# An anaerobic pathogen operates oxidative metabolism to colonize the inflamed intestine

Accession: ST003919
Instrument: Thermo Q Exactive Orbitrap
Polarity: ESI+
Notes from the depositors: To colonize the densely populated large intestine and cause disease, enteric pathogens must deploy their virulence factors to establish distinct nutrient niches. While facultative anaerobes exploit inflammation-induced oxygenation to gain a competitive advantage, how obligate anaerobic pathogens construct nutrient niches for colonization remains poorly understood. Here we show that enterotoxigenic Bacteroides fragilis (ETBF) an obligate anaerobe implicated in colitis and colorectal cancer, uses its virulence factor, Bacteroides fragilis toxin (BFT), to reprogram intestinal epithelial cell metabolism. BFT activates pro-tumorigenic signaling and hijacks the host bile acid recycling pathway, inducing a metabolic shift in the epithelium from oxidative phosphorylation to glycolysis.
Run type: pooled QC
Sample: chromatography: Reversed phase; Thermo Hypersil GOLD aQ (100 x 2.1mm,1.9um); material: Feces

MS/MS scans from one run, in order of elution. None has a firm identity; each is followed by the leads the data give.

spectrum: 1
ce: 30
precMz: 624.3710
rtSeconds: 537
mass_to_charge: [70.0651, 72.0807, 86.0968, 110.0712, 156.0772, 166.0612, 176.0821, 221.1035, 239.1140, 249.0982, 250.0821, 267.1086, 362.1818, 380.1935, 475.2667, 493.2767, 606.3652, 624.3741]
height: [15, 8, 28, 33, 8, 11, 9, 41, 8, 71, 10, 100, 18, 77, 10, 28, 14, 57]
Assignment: Ion C29H50N7O8+, likely [M+H]+ of C29H49N7O8; structure open. Confidence 0.88.
Fragment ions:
  70.0651 C4H8N+
  72.0807 C4H10N+
  86.0968 C5H12N+
  110.0712 C5H8N3+
  156.0772 C6H10N3O2+
  166.0612 C7H8N3O2+
  176.0821 C9H10N3O+
  221.1035 C10H13N4O2+
  239.1140 C10H15N4O3+
  249.0982 C11H13N4O3+
  250.0821 C11H12N3O4+
  267.1086 C11H15N4O4+
  380.1935 C17H26N5O5+
  475.2667 C23H35N6O5+
  493.2767 C23H37N6O6+
  624.3741 precursor

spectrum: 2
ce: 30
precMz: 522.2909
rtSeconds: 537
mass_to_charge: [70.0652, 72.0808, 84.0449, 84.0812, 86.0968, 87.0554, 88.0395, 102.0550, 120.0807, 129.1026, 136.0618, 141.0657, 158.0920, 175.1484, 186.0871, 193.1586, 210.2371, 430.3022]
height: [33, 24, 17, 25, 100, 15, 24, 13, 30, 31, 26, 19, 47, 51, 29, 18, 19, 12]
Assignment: By mass alone: 158.0920 C6H12N3O2+, 141.0657 C6H9N2O2+, 136.0618 C5H6N5+, 129.1026 C6H13N2O+, 120.0807 C8H10N+, 102.0550 C4H8NO2+, 88.0395 C3H6NO2+, 87.0554 C3H7N2O+, 86.0968 C5H12N+, 84.0812 C5H10N+, 84.0449 C4H6NO+, 72.0808 C4H10N+, 70.0652 C4H8N+. Possible markers: 136.0618 (protonated adenine), 120.0807 (phenylalanine immonium), 86.0968 (leucine or isoleucine immonium).

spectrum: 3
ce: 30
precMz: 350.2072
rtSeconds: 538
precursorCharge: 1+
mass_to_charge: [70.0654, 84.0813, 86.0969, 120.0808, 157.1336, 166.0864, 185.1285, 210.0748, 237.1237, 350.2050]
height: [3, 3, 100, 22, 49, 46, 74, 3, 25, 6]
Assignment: Tentatively Ile-Ala-Phe, CCC(C)C(N)C(=O)NC(C)C(=O)NC(Cc1ccccc1)C(=O)O or a related isomer (C18H27N3O4, [M+H]+). Likely class: Polypeptides. Confidence 0.53.
Possible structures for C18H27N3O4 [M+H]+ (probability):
  Ile-Ala-Phe, CCC(C)C(N)C(=O)NC(C)C(=O)NC(Cc1ccccc1)C(=O)O 0.42
  Leu-Ala-Phe, CC(C)CC(N)C(=O)NC(C)C(=O)NC(Cc1ccccc1)C(=O)O 0.06
  something else 0.52
Fragment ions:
  86.0969 C5H12N+
  120.0808 C8H10N+
  157.1336 C8H17N2O+
  166.0864 C9H12NO2+
  185.1285 C9H17N2O2+
  237.1237 C12H17N2O3+
  350.2050 precursor

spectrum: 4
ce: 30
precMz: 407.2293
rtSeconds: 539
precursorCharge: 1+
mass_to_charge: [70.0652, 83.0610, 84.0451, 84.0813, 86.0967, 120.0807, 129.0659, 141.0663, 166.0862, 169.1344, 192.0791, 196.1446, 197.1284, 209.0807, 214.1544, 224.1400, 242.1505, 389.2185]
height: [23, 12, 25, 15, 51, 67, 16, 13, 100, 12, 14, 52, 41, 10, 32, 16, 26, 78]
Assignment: Tentatively Gln-Ile-Phe, CCC(C)C(NC(=O)C(N)CCC(N)=O)C(=O)NC(Cc1ccccc1)C(=O)O or a related isomer (C20H30N4O5, [M+H]+). Likely class: Polypeptides. Confidence 0.52.
Possible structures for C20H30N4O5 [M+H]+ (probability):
  Gln-Ile-Phe, CCC(C)C(NC(=O)C(N)CCC(N)=O)C(=O)NC(Cc1ccccc1)C(=O)O 0.26
  Gln-Leu-Phe, CC(C)CC(NC(=O)C(N)CCC(N)=O)C(=O)NC(Cc1ccccc1)C(=O)O 0.08
  something else 0.66
Fragment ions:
  70.0652 C4H8N+
  83.0610 C4H7N2+
  84.0451 C4H6NO+
  84.0813 C5H10N+
  86.0967 C5H12N+
  120.0807 C8H10N+
  129.0659 C5H9N2O2+
  141.0663 C6H9N2O2+
  166.0862 C9H12NO2+
  169.1344 C9H17N2O+
  192.0791 C11H12O3+•
  196.1446 C10H18N3O+
  197.1284 C10H17N2O2+
  209.0807 C11H13O4+
  214.1544 C10H20N3O2+
  224.1400 C11H18N3O2+
  242.1505 C11H20N3O3+
  389.2185 C20H29N4O4+ loss of H2O

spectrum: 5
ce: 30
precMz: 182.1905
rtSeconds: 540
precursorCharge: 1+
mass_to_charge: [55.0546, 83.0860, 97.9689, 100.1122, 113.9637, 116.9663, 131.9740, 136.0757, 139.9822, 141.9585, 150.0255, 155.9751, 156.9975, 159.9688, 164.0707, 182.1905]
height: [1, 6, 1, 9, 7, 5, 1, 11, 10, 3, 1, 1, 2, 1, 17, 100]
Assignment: Composition C12H24N+; not identified further.

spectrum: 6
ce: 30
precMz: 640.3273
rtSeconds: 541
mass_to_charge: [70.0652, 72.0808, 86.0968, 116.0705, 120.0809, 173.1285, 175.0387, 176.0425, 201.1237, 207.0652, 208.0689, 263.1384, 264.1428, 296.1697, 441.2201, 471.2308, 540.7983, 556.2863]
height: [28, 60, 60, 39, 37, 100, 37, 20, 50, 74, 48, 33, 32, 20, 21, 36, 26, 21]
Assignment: Ion C30H47N4O11+, likely [M+H]+ of C30H46N4O11; structure open. Likely class: Carboxylic acids and derivatives. What was isolated is the M+1 isotope of that ion. Confidence 0.89. The spectrum may be mixed.

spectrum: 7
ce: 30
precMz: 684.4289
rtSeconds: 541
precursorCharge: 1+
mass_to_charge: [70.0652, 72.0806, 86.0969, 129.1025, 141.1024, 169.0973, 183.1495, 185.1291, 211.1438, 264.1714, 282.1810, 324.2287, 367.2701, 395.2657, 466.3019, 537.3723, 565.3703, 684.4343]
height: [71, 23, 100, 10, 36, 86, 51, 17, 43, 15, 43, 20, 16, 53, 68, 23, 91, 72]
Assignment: By mass alone: 169.0973 C8H13N2O2+, 141.1024 C7H13N2O+, 129.1025 C6H13N2O+, 86.0969 C5H12N+, 72.0806 C4H10N+, 70.0652 C4H8N+. Possible markers: 86.0969 (leucine or isoleucine immonium), 70.0652 (proline immonium).

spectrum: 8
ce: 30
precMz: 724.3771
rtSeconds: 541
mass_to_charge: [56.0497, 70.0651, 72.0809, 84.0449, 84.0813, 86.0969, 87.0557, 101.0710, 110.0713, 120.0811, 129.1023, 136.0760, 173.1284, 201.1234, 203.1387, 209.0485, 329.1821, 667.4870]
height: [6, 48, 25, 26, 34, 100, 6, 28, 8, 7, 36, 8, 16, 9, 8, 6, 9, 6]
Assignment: Formula candidates: C41H48F2N7O3+, score 0.97. The first would be C41H47F2N7O3 as [M+H]+. Assuming C41H48F2N7O3+: peaks explained: 329.1821 C20H23F2N2+, 209.0485 C5H7F2N4O3+, 203.1387 C9H19N2O3+, 201.1234 C9H17N2O3+, 173.1284 C8H17N2O2+, 129.1023 C6H13N2O+, 110.0713 C5H8N3+, 101.0710 C4H9N2O+, 87.0557 C3H7N2O+, 86.0969 C5H12N+, 84.0813 C5H10N+, 84.0449 C4H6NO+, 72.0809 C4H10N+, 70.0651 C4H8N+, 56.0497 C3H6N+. The spectrum may be mixed.

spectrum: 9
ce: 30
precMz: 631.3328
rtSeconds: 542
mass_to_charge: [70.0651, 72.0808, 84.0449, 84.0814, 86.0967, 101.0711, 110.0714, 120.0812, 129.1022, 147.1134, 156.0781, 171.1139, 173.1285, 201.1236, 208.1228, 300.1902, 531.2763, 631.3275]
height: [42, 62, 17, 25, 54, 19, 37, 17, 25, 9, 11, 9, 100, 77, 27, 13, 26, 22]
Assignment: By mass alone: 173.1285 C8H17N2O2+, 147.1134 C6H15N2O2+, 129.1022 C6H13N2O+, 120.0812 C8H10N+, 110.0714 C5H8N3+, 101.0711 C4H9N2O+, 86.0967 C5H12N+, 84.0814 C5H10N+, 84.0449 C4H6NO+, 72.0808 C4H10N+, 70.0651 C4H8N+. Possible markers: 120.0812 (phenylalanine immonium), 110.0714 (histidine immonium), 86.0967 (leucine or isoleucine immonium).

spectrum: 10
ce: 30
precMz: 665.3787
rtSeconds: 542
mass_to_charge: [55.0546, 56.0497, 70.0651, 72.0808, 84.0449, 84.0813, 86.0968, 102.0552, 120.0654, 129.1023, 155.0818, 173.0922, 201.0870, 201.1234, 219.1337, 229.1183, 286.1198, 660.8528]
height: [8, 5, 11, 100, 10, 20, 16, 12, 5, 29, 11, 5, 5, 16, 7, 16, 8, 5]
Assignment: By mass alone: 173.0922 C7H13N2O3+, 155.0818 C7H11N2O2+, 129.1023 C6H13N2O+, 102.0552 C4H8NO2+, 86.0968 C5H12N+, 84.0813 C5H10N+, 84.0449 C4H6NO+, 72.0808 C4H10N+, 70.0651 C4H8N+, 55.0546 C4H7+. Possible markers: 86.0968 (leucine or isoleucine immonium), 84.0813 (lysine or pipecolate immonium). The spectrum may be mixed.

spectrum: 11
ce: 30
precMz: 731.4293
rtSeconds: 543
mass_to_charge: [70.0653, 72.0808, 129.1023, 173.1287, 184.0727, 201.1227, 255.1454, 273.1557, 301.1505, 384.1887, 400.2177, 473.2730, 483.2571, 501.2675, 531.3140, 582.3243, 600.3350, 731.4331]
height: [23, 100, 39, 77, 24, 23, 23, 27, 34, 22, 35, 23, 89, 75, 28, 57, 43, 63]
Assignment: Ion C32H59N8O11+, likely [M+H]+ of C32H58N8O11; structure open. Confidence 0.75.
Fragment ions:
  70.0653 C4H8N+
  72.0808 C4H10N+
  129.1023 C6H13N2O+
  173.1287 C8H17N2O2+
  184.0727 C7H10N3O3+
  201.1227 C9H17N2O3+
  255.1454 C11H19N4O3+
  273.1557 C11H21N4O4+
  301.1505 C12H21N4O5+
  384.1887 C16H26N5O6+
  400.2177 C16H34NO10+
  473.2730 C20H37N6O7+
  483.2571 C21H35N6O7+
  501.2675 C21H37N6O8+
  531.3140 C23H43N6O8+
  582.3243 C26H44N7O8+
  600.3350 C26H46N7O9+
  731.4331 precursor

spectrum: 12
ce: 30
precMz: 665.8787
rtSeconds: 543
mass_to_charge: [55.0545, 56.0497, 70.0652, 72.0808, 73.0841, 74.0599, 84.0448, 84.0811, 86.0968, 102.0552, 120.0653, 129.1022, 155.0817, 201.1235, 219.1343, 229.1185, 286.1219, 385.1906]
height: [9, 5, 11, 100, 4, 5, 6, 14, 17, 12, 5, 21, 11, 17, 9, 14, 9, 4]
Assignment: By mass alone: 155.0817 C7H11N2O2+, 129.1022 C6H13N2O+, 120.0653 C4H10NO3+, 102.0552 C4H8NO2+, 86.0968 C5H12N+, 84.0811 C5H10N+, 84.0448 C4H6NO+, 72.0808 C4H10N+, 70.0652 C4H8N+, 55.0545 C4H7+. Possible markers: 86.0968 (leucine or isoleucine immonium). The spectrum may be mixed.

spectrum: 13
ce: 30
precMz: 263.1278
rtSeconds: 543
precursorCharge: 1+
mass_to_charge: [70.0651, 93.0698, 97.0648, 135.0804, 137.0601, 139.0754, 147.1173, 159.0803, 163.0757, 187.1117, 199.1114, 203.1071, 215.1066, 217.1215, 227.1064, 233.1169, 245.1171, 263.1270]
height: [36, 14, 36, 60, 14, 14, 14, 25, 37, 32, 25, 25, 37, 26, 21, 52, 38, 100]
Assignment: Neutral losses: H2O to 245.1171, CH2O to 233.1169, CH2O2 to 217.1215, C2H4O2 to 203.1071. By mass alone: 147.1173 C11H15+, 137.0601 C8H9O2+, 135.0804 C9H11O+, 97.0648 C6H9O+, 93.0698 C7H9+, 70.0651 C4H8N+. Possible markers: 70.0651 (proline immonium).

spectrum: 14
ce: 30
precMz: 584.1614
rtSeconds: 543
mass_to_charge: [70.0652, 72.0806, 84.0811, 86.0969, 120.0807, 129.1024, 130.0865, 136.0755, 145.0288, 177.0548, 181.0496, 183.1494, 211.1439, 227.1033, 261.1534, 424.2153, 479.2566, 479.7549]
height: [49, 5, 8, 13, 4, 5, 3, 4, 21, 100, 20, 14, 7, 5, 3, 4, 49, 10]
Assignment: By mass alone: 129.1024 C6H13N2O+, 86.0969 C5H12N+, 84.0811 C5H10N+, 72.0806 C4H10N+, 70.0652 C4H8N+. Possible markers: 70.0652 (proline immonium).

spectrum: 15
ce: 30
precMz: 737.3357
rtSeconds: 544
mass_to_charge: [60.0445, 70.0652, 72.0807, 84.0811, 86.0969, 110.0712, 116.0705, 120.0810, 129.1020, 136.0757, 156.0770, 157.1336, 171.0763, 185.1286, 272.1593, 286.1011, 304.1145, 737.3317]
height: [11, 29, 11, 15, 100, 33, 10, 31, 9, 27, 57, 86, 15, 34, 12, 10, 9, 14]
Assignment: By mass alone: 171.0763 C7H11N2O3+, 157.1336 C8H17N2O+, 156.0770 C6H10N3O2+, 136.0757 C8H10NO+, 129.1020 C6H13N2O+, 120.0810 C8H10N+, 116.0705 C5H10NO2+, 110.0712 C5H8N3+, 86.0969 C5H12N+, 84.0811 C5H10N+, 72.0807 C4H10N+, 70.0652 C4H8N+, 60.0445 C2H6NO+. Possible markers: 136.0757 (tyrosine immonium), 120.0810 (phenylalanine immonium), 110.0712 (histidine immonium).

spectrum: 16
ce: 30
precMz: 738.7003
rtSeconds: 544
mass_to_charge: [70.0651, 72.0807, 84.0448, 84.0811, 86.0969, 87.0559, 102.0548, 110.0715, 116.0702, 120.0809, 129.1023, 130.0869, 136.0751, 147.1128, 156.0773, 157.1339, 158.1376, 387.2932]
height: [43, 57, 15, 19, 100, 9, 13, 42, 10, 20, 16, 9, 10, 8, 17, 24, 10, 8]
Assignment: By mass alone: 157.1339 C8H17N2O+, 156.0773 C6H10N3O2+, 147.1128 C6H15N2O2+, 129.1023 C6H13N2O+, 120.0809 C8H10N+, 116.0702 C5H10NO2+, 110.0715 C5H8N3+, 102.0548 C4H8NO2+, 86.0969 C5H12N+, 84.0811 C5H10N+, 84.0448 C4H6NO+, 72.0807 C4H10N+, 70.0651 C4H8N+. Possible markers: 120.0809 (phenylalanine immonium), 110.0715 (histidine immonium), 86.0969 (leucine or isoleucine immonium). The spectrum may be mixed.

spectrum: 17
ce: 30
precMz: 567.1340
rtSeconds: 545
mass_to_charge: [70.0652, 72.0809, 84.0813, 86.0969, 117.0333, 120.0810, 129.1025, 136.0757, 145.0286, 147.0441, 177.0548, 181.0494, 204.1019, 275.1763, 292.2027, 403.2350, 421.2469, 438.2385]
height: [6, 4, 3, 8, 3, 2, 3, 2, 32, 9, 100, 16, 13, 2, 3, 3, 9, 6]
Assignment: Best ion formula, uncertain: C25H27O15+. This ion alone may not settle the call. Confidence 0.74.
Fragment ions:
  145.0286 C9H5O2+
  147.0441 C9H7O2+
  177.0548 C10H9O3+
  181.0494 C9H9O4+

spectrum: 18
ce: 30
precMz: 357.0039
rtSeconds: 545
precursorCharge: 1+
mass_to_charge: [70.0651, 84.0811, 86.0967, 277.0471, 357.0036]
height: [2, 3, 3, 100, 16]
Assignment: Ion C15H10NaO7S+, likely [M+Na]+ of C15H10O7S; structure open. This scan alone may not settle the call. Confidence 0.74.
Fragment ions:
  277.0471 C15H10NaO4+ loss of SO3
  357.0036 precursor

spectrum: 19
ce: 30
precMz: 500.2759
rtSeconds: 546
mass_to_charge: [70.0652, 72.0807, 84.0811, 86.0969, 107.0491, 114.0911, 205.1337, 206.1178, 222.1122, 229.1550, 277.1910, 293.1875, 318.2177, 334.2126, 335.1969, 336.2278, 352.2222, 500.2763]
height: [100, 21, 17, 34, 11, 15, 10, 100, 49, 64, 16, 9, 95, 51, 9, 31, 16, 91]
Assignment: Best ion formula, uncertain: C27H38N3O6+. Confidence 0.51.
Possible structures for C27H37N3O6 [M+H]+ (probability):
  CC(=O)NCCCCN(CCCNC(=O)CCc1ccc(O)cc1)C(=O)CCc1ccc(O)c(O)c1 (in silico) 0.12
  something else 0.88
Fragment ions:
  70.0652 C4H8N+
  72.0807 C4H10N+
  84.0811 C5H10N+
  86.0969 C5H12N+
  107.0491 C7H7O+
  114.0911 C6H12NO+
  205.1337 C12H17N2O+
  206.1178 C12H16NO2+
  222.1122 C12H16NO3+
  229.1550 C11H21N2O3+
  277.1910 C16H25N2O2+
  318.2177 C18H28N3O2+
  334.2126 C18H28N3O3+
  335.1969 C18H27N2O4+
  336.2278 C18H30N3O3+
  352.2222 C18H30N3O4+
  500.2763 precursor

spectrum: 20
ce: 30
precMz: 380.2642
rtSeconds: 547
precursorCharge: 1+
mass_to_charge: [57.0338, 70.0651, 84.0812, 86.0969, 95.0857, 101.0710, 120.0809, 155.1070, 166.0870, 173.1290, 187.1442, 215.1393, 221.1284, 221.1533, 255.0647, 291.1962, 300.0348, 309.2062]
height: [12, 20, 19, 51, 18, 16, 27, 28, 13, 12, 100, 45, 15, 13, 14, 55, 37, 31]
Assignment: Best ion formula, uncertain: C18H38NO7+. This scan alone may not settle the call. Confidence 0.76.
Fragment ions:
  57.0338 C3H5O+
  70.0651 C4H8N+
  84.0812 C5H10N+
  86.0969 C5H12N+
  95.0857 C7H11+
  120.0809 C8H10N+
  155.1070 C9H15O2+
  166.0870 C9H12NO2+
  291.1962 C18H27O3+ loss of H11NO4
  309.2062 C18H29O4+ loss of H9NO3

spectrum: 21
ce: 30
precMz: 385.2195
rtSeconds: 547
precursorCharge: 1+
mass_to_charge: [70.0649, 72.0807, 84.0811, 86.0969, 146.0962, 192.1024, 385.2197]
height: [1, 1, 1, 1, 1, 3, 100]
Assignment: By mass alone: 146.0962 C10H12N+, 86.0969 C5H12N+, 84.0811 C5H10N+, 72.0807 C4H10N+, 70.0649 C4H8N+. Possible markers: 86.0969 (leucine or isoleucine immonium), 84.0811 (lysine or pipecolate immonium), 70.0649 (proline immonium).

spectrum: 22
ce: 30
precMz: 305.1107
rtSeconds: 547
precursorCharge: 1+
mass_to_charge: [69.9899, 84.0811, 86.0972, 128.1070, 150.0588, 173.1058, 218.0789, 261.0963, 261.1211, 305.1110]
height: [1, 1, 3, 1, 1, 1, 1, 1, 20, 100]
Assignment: Best ion formula, uncertain: C13H18N2NaO5+. Confidence 0.58.
Fragment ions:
  84.0811 C5H10N+
  86.0972 C5H12N+
  128.1070 C7H14NO+
  173.1058 C9H14N2Na+
  261.1211 C12H18N2NaO3+ loss of CO2
  305.1110 precursor

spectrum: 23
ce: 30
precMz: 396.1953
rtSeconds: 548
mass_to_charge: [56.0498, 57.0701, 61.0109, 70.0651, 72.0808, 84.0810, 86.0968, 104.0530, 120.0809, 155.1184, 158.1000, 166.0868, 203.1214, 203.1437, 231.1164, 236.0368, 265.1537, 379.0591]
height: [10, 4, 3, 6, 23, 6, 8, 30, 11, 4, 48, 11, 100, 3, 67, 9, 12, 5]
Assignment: Likely Met-Val-Phe, CSCCC(N)C(=O)NC(C(=O)NC(Cc1ccccc1)C(=O)O)C(C)C or a close isomer (C19H29N3O4S, [M+H]+). Confidence 0.74.
Possible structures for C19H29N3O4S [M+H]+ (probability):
  Met-Val-Phe, CSCCC(N)C(=O)NC(C(=O)NC(Cc1ccccc1)C(=O)O)C(C)C 0.74
  something else 0.26
Fragment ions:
  56.0498 C3H6N+
  70.0651 C4H8N+
  72.0808 C4H10N+
  84.0810 C5H10N+
  86.0968 C5H12N+
  104.0530 C4H10NS+
  120.0809 C8H10N+
  158.1000 C8H16NS+
  166.0868 C9H12NO2+
  203.1214 C9H19N2OS+
  236.0368 C11H10NO3S+

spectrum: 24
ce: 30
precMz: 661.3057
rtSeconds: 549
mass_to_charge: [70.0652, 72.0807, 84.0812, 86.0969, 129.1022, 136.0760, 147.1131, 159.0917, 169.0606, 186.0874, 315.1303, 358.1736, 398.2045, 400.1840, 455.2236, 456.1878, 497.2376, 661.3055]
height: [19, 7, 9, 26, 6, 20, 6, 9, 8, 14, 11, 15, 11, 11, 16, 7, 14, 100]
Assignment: Ion C30H46N4NaO11+, likely [M+Na]+ of C30H46N4O11; structure open. This scan alone may not settle the call. Confidence 0.85. The spectrum may be mixed.
Possible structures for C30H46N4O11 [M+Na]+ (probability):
  CC(C)CC(NC(=O)C(NCC(=O)C(O)C(O)C(O)CO)C(C)O)C(=O)NC(Cc1ccccc1)C(=O)N1CCCC1C(=O)O (in silico) 0.08
  CC(C)CC(NC(=O)C1CCCN1C(=O)C(NCC(=O)C(O)C(O)C(O)CO)C(C)O)C(=O)NC(Cc1ccccc1)C(=O)O (in silico) 0.06
  something else 0.86
Fragment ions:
  70.0652 C4H8N+
  72.0807 C4H10N+
  84.0812 C5H10N+
  86.0969 C5H12N+
  129.1022 C6H13N2O+
  136.0760 C8H10NO+
  147.1131 C6H15N2O2+
  159.0917 C10H11N2+
  169.0606 C7H9N2O3+
  186.0874 C7H12N3O3+
  315.1303 C12H19N4O6+
  358.1736 C17H25N3NaO4+
  398.2045 C20H29N3NaO4+
  400.1840 C19H27N3NaO5+
  455.2236 C18H35N2O11+
  456.1878 C21H30NO10+
  661.3055 precursor

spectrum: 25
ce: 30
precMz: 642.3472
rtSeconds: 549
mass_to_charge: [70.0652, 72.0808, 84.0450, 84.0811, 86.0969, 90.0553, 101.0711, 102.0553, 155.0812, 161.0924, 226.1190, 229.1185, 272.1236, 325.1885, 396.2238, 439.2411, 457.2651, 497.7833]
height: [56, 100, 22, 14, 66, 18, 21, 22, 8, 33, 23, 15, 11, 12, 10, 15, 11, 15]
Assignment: By mass alone: 161.0924 C6H13N2O3+, 155.0812 C7H11N2O2+, 102.0553 C4H8NO2+, 101.0711 C4H9N2O+, 90.0553 C3H8NO2+, 86.0969 C5H12N+, 84.0811 C5H10N+, 72.0808 C4H10N+, 70.0652 C4H8N+. Possible markers: 86.0969 (leucine or isoleucine immonium), 70.0652 (proline immonium). Formula candidates: C26H53N5O11P+, score 0.16.
